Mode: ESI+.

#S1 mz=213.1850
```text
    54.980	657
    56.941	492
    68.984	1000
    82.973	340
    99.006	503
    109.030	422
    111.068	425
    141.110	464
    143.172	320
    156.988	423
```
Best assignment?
Best ion formula, uncertain: C13H25O2+. Some main peaks are unassigned, so the spectrum may be mixed. Eluted at 59.6 min.

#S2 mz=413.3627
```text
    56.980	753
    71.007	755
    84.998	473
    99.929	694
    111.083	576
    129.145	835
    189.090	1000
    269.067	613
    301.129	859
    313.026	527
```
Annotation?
Best ion formula, uncertain: C25H49O4+. Eluted at 59.6 min.

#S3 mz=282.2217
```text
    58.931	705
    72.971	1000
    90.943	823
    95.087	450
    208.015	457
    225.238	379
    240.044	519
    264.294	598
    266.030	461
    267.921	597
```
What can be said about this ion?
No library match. No formula scored well. Eluted at 59.6 min.

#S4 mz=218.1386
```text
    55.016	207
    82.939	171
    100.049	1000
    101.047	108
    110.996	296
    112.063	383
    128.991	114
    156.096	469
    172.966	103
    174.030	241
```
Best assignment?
Best ion formula, uncertain: C10H20NO4+. Some main peaks are unassigned, so the spectrum may be mixed. Eluted at 59.6 min.

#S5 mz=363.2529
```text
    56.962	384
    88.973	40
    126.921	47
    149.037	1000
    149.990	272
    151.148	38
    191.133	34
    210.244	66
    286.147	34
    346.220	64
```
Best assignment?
Composition C22H35O4+; not identified further. This scan alone may not settle the call. Some main peaks are unassigned, so the spectrum may be mixed. Eluted at 59.6 min.

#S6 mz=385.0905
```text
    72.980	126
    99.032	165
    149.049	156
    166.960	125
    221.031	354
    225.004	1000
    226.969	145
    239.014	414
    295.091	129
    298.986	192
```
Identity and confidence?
Reads as siloxane background ion. This scan alone may not settle the call. Confidence 0.93. Eluted at 59.6 min.

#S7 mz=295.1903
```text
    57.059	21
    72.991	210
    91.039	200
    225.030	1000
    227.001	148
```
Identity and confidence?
Reads as siloxane background ion. This scan alone may not settle the call. Confidence 0.93. Eluted at 59.6 min.

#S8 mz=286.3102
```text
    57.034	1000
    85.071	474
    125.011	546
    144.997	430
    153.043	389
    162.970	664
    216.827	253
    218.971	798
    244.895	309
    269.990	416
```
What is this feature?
Best ion formula, uncertain: C18H40NO+. Some main peaks are unassigned, so the spectrum may be mixed. Eluted at 59.6 min.

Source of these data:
Source: Homo sapiens
Acquired on: Orbitrap Eclipse
Method: MS/MS in quadrupole linear ion trap
Material: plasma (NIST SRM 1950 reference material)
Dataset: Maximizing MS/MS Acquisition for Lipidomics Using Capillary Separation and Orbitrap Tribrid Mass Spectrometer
